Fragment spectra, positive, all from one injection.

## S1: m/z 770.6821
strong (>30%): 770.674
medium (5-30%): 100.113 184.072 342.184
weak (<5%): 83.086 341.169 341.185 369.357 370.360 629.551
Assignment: Fragments with one fitting formula: 100.113 C6H14N+, 83.086 C6H11+. It comes off at 620 s.

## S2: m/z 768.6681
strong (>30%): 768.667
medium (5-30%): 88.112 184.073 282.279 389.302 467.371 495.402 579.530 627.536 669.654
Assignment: Fragments with one fitting formula: 88.112 C5H14N+. It comes off at 527 s.

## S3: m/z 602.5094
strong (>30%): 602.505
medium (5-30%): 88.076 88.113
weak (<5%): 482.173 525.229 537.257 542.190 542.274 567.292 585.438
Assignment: Tentative formulas, best first: C38H68NO4+, score 0.14. Fragments with one fitting formula: 88.113 C5H14N+, 88.076 C4H10NO+. It comes off at 825 s.

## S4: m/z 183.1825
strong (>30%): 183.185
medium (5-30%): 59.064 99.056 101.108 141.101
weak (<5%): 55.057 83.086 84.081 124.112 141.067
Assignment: Not annotated. It comes off at 959 s.

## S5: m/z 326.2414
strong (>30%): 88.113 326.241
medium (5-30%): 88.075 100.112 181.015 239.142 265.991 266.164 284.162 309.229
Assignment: Fragments with one fitting formula: 100.112 C6H14N+, 88.113 C5H14N+, 88.075 C4H10NO+. It comes off at 856 s.

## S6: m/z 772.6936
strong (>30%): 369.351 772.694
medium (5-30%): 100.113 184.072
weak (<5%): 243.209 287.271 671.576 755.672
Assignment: Fragment formulas: 671.576 C47H75O2+, 369.351 C27H45+. Probably CE 26:5, C53H86O2, as [M+NH4]+. It comes off at 666 s.

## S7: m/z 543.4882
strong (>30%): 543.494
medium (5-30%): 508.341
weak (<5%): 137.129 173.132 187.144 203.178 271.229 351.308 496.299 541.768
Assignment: Ion formula probably C40H63+. This scan alone may not settle the call. It comes off at 574 s.

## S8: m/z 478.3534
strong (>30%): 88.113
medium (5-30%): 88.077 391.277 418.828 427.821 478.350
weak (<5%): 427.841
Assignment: Fragments with one fitting formula: 88.113 C5H14N+, 88.077 C4H10NO+. It comes off at 502 s.

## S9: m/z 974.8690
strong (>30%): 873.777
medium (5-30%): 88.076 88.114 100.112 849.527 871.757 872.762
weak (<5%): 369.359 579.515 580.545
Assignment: Fragments with one fitting formula: 100.112 C6H14N+, 88.076 C4H10NO+. It comes off at 649 s.

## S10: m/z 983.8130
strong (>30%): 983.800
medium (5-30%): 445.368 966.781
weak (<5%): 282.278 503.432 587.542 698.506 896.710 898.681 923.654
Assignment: Peaks explained: 896.710 C52H99NO8P+, 282.278 C18H36NO+. Ion formula probably C57H112N2O8P+. It comes off at 520 s.

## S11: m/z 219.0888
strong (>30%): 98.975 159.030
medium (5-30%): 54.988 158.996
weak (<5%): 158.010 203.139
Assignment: Reads as metal adduct ion. It comes off at 671 s.

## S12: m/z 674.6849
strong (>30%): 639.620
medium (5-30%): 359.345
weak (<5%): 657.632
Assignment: Reads as inorganic or metal-containing ion. It comes off at 554 s.

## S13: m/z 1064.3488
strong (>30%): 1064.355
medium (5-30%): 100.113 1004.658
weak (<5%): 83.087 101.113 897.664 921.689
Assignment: Fragments with one fitting formula: 100.113 C6H14N+, 83.087 C6H11+. It comes off at 576 s.

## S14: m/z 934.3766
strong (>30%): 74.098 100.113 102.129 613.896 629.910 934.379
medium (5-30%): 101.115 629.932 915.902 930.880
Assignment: Fragments with one fitting formula: 102.129 C6H16N+, 100.113 C6H14N+. It comes off at 632 s.

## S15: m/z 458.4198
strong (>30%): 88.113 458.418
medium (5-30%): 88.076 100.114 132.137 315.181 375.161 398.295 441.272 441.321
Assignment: Fragments with one fitting formula: 132.137 C7H18NO+, 88.076 C4H10NO+. It comes off at 848 s.

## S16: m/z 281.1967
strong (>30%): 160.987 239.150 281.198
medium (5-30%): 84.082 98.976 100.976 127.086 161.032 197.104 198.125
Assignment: Mass differences fit C3H6 to 239.150. Fragments with one fitting formula: 84.082 C5H10N+. Possible markers: 84.082 (lysine or pipecolate immonium). It comes off at 750 s.

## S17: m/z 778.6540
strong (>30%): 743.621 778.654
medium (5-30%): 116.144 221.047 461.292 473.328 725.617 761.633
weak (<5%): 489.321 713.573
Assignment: Mass differences fit NH3 to 761.633, H2O + NH3 to 743.621. Fragments with one fitting formula: 116.144 C7H18N+. It comes off at 682 s.

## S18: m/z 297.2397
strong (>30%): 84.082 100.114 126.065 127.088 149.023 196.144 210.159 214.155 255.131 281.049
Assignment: Fragments with one fitting formula: 84.082 C5H10N+. Possible markers: 84.082 (lysine or pipecolate immonium). It comes off at 823 s.

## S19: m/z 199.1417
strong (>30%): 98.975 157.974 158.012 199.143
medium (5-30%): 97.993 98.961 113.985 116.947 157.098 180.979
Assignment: No annotation. It comes off at 894 s.

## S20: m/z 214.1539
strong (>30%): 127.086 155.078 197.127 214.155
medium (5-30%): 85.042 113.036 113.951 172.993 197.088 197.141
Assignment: Ion formula probably C10H20N3O2+. This scan alone may not settle the call. It comes off at 510 s.

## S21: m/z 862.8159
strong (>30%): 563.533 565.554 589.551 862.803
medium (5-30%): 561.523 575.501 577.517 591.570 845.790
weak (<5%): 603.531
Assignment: The ion is C55H108NO5+. This scan alone may not settle the call. It comes off at 657 s.

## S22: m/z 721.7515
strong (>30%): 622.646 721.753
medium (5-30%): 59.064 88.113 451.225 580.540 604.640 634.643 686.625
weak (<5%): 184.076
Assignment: Tentative formulas, best first: C47H97N2O2+, score 0.32. Fragments with one fitting formula: 88.113 C5H14N+. It comes off at 541 s.

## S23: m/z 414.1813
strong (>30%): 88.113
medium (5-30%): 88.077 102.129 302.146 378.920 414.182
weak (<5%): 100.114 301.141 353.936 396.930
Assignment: Fragments with one fitting formula: 102.129 C6H16N+, 88.113 C5H14N+. It comes off at 769 s.

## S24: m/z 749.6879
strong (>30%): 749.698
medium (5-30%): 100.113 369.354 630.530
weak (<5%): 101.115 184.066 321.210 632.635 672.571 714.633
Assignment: Fragments with one fitting formula: 100.113 C6H14N+. It comes off at 695 s.

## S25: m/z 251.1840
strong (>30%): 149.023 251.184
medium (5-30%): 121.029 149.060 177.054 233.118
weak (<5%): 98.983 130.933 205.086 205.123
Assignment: Ion formula probably C12H27O5+. This spectrum alone may not be enough to confirm it. Much of the strong signal is not assigned to this ion. It comes off at 855 s.

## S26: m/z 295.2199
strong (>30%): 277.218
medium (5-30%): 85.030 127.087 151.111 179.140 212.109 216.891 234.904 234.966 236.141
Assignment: Unassigned. It comes off at 563 s.

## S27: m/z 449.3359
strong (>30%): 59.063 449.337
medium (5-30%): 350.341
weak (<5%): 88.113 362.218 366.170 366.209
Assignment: Ion formula probably C29H46NaO2+. Another ion of the same compound would help confirm this. It comes off at 699 s.

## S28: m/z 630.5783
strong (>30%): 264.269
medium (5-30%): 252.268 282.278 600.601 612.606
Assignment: Tentative formulas, best first: C41H76NO3+, score 0.49. It comes off at 505 s.

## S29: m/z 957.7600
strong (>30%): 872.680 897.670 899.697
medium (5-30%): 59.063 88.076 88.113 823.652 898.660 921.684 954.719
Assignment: The ion is C61H101N2O6+. Another ion of the same compound would help confirm this. It comes off at 578 s.

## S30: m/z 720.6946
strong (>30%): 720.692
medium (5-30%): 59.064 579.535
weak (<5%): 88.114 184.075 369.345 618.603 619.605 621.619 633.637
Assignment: Tentative formulas, best first: C45H90N3O3+, score 0.32. It comes off at 516 s.

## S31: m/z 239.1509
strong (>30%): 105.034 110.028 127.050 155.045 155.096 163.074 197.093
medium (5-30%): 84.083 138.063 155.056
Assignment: Unknown. It comes off at 502 s.

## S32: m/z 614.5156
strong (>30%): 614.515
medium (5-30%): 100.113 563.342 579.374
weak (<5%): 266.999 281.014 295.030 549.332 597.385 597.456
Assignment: Fragments with one fitting formula: 100.113 C6H14N+. It comes off at 829 s.

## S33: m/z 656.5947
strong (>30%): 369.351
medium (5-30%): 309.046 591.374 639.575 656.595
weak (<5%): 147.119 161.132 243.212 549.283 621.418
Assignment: Main product ions: 639.575 C43H75O3+, 369.351 C27H45+. Ion C43H78NO3+, likely [M+NH4]+ of C43H74O3; structure open. Class: Steroids and steroid derivatives. It comes off at 566 s.

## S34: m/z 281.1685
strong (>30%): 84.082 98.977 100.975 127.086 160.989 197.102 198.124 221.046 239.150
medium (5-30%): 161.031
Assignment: Fragments with one fitting formula: 84.082 C5H10N+. Possible markers: 84.082 (lysine or pipecolate immonium). It comes off at 766 s.

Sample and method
Source: Homo sapiens
Treatment: rest
Method: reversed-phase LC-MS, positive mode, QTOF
Clinical group: scleroderma, low risk of PAH
Material: plasma
Title: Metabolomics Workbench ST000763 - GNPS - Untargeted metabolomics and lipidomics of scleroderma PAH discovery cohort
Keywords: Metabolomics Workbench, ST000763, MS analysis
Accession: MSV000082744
